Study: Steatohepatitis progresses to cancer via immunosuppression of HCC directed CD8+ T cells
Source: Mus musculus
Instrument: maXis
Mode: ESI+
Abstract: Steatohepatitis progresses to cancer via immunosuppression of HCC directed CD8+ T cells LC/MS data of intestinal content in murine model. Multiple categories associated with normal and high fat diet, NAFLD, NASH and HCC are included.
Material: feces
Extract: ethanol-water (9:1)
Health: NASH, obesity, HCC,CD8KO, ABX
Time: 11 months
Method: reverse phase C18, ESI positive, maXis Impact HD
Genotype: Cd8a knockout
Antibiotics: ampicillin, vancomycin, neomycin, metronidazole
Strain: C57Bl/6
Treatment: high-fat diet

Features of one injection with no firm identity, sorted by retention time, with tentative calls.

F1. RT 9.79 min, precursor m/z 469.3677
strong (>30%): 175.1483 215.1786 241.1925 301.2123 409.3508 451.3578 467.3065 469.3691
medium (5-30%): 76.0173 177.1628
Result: Best ion formula, uncertain: C31H49O3+.
Annotated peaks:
469.3691: precursor
451.3578: C31H47O2+
409.3508: C29H45O+
241.1925: C18H25+
215.1786: C16H23+
177.1628: C13H21+
175.1483: C13H19+

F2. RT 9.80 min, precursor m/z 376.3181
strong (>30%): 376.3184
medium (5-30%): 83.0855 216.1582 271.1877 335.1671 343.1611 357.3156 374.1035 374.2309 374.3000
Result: Fragments with one fitting formula: 83.0855 C6H11+. Formula: undetermined. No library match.

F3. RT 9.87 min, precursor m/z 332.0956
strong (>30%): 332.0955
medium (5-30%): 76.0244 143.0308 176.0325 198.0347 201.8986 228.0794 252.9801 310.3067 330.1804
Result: Composition C11H19NNaO9+; not identified further. A better scan would help confirm this.

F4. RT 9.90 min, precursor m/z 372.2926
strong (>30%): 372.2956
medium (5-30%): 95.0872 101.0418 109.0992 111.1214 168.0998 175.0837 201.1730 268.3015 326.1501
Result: Composition C21H42NO2S+; not identified further. A better scan would help confirm this.

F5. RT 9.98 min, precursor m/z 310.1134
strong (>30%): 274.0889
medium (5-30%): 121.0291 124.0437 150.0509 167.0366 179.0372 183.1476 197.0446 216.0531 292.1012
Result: Composition C11H20NO9+; not identified further.

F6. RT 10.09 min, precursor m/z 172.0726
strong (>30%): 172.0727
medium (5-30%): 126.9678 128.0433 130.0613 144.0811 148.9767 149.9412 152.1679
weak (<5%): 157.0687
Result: Best ion formula, uncertain: C6H10N3O3+.

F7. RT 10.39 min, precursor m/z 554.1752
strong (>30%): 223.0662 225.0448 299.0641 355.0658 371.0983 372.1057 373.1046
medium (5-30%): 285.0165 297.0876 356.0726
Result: Formula: undetermined. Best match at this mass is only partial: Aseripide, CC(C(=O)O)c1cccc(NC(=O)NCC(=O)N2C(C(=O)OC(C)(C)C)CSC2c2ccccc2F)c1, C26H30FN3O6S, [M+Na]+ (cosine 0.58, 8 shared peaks).

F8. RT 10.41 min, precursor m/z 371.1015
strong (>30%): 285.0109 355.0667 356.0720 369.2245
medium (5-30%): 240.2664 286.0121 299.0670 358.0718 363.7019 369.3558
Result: Formula: undetermined. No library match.

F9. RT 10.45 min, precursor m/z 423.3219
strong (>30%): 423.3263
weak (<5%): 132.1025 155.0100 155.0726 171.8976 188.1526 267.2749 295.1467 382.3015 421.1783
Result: Composition C27H44NaO2+; not identified further. Another ion of the same compound would help confirm this.

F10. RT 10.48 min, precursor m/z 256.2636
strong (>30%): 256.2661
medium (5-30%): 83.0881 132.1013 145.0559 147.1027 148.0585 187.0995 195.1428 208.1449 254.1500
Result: Best ion formula, uncertain: C16H34NO+. A better scan would help confirm this.

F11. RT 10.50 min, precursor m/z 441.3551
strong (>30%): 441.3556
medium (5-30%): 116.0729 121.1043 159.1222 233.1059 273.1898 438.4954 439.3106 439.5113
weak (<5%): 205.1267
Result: Formula: undetermined. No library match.

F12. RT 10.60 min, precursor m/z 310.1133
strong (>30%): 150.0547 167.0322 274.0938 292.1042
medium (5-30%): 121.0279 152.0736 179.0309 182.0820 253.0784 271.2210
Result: Likely N-acetylneuraminate, CC(=O)NC1C(O)CC(O)(C(=O)O)OC1C(O)C(O)CO or a close isomer (C11H19NO9, [M+H]+).
Candidates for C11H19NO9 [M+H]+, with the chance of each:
N-acetylneuraminate, CC(=O)NC1C(O)CC(O)(C(=O)O)OC1C(O)C(O)CO (0.44)
CC(=O)NC1C(O)CC2(OC1C(O)C(O)CO)OC2(O)O (0.14)
Aceneuramic acid, CC(=O)NC(C(O)CC(=O)C(=O)O)C(O)C(O)C(O)CO (0.13)
CC(=O)NC(C(O)C(O)CO)C1OC(O)(C(=O)O)CC1O (0.06)
something else (0.23)
Annotated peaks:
292.1042: C11H18NO8+
274.0938: C11H16NO7+
182.0820: C9H12NO3+
167.0322: C8H7O4+
150.0547: C8H8NO2+
121.0279: C7H5O2+

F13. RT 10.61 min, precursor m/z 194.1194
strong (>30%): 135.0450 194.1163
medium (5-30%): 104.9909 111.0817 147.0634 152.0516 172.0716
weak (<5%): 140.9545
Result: Composition C11H16NO2+; not identified further. A better scan would help confirm this.
Annotated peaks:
194.1163: precursor
135.0450: C8H7O2+
111.0817: C7H11O+

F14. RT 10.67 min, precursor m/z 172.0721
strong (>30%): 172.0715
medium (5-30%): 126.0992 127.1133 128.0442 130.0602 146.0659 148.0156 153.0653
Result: Tentatively Metronidazole, Cc1ncc([N+](=O)[O-])n1CCO (C6H9N3O3, [M+H]+).

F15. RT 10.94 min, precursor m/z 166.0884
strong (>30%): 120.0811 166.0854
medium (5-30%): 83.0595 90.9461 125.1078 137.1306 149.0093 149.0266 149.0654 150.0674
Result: Fragments with one fitting formula: 120.0811 C8H10N+. Formula: undetermined. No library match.

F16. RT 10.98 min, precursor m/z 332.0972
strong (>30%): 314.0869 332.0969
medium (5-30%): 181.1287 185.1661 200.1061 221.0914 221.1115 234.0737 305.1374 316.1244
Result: Composition C11H19NNaO9+; not identified further. A better scan would help confirm this.

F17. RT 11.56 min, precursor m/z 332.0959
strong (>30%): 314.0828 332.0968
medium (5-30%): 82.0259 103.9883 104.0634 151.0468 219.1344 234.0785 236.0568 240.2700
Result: C11H19NNaO9+; most likely C11H19NO9 as [M+Na]+. No structure assigned. A better scan would help confirm this.
Candidates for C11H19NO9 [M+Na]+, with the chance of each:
N-acetylneuraminate, CC(=O)NC1C(O)CC(O)(C(=O)O)OC1C(O)C(O)CO (0.23)
something else (0.77)
Annotated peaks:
332.0968: precursor
314.0828: C11H17NNaO8+
236.0568: C11H10NO5+
82.0259: C2H5NNaO+

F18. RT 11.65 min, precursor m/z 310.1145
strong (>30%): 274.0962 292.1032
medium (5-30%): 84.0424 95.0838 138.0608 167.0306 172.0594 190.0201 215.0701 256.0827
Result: C11H20NO9+; most likely C11H19NO9 as [M+H]+. No structure assigned.

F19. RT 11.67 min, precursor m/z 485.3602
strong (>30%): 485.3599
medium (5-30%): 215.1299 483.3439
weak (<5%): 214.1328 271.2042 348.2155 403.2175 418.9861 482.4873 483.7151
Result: Best ion formula, uncertain: C31H49O4+. Possibly formed in the source.

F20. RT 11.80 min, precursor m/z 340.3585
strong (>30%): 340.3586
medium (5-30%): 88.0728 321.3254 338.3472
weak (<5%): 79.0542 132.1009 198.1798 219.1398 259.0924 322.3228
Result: Best ion formula, uncertain: C22H46NO+. A better scan would help confirm this.

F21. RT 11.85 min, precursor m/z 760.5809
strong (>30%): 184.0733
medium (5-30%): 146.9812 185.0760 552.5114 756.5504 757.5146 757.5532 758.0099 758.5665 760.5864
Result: Probably PC 34:1, C42H82NO8P, as [M+H]+.
Annotated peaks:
760.5864: precursor
184.0733: C5H15NO4P+

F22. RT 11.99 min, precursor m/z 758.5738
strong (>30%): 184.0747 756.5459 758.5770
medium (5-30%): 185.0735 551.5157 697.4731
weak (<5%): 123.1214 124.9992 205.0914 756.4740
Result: C42H81NO8P+; most likely C42H80NO8P as [M+H]+. No structure assigned. Class: Glycerophospholipids.
Annotated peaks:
758.5770: precursor
551.5157: C39H67O+
124.9992: C2H6O4P+

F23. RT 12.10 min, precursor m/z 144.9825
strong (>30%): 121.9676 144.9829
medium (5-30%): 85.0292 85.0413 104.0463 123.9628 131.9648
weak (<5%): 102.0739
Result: Best ion formula, uncertain: C5H2N2NaS+. A better scan would help confirm this. Some main peaks are unassigned, so the spectrum may be mixed.

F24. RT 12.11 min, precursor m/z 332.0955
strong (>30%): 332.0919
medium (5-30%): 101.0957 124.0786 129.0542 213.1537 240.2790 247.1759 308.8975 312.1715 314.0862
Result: Composition C11H19NNaO9+; not identified further. A better scan would help confirm this.

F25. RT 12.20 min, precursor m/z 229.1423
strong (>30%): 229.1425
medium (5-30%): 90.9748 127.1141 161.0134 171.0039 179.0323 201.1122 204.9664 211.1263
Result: Best ion formula, uncertain: C12H21O4+. Possibly formed in the source.

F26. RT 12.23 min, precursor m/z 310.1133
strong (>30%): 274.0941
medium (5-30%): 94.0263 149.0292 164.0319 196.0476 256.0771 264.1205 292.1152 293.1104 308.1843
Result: Likely N-acetylneuraminate, CC(=O)NC1C(O)CC(O)(C(=O)O)OC1C(O)C(O)CO or a close isomer (C11H19NO9, [M+H]+). A better scan would help confirm this.
Candidates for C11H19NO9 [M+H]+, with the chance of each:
N-acetylneuraminate, CC(=O)NC1C(O)CC(O)(C(=O)O)OC1C(O)C(O)CO (0.29)
CC(=O)NC1C(O)CC2(OC1C(O)C(O)CO)OC2(O)O (0.23)
CC(=O)NC(C(O)C(O)CO)C1OC(O)(C(=O)O)CC1O (0.17)
CC(=O)NC1C(O)CC(O)(C(=O)O)OC(C(O)CO)C1O (0.04)
something else (0.27)
Annotated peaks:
274.0941: C11H16NO7+

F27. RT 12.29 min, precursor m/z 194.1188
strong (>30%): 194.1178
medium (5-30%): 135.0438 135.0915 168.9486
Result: Best ion formula, uncertain: C11H16NO2+.
Annotated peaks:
194.1178: precursor
135.0438: C8H7O2+

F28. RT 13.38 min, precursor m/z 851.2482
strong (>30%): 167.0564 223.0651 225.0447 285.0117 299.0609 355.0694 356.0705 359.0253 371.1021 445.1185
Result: Reads as siloxane background ion.

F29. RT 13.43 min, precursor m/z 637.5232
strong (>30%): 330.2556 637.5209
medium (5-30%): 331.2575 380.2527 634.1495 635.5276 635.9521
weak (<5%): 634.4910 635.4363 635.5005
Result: Best ion formula, uncertain: C40H70NaO4+. Another ion of the same compound would help confirm this.

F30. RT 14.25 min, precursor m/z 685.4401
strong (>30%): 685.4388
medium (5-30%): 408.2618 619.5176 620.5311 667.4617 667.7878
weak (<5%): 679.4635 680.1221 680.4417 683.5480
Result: Best ion formula, uncertain: C42H63NaO4P+. Another ion of the same compound would help confirm this.

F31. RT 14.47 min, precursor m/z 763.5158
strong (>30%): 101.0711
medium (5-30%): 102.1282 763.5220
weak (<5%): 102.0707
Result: Fragments with one fitting formula: 102.1282 C6H16N+, 101.0711 C4H9N2O+. Formula: undetermined. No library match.

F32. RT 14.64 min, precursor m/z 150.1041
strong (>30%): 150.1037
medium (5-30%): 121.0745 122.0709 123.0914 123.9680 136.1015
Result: Best ion formula, uncertain: C8H12N3+. A better scan would help confirm this.
Annotated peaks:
150.1037: precursor
123.0914: C7H11N2+
122.0709: C6H8N3+
121.0745: C7H9N2+

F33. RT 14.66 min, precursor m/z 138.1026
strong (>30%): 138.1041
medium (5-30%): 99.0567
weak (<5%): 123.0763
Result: Best ion formula, uncertain: C7H12N3+. A better scan would help confirm this.

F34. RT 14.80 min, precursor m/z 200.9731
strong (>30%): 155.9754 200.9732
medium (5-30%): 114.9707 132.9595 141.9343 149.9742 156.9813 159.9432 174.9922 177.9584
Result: Reads as inorganic or metal-containing ion. A better scan would help confirm this.
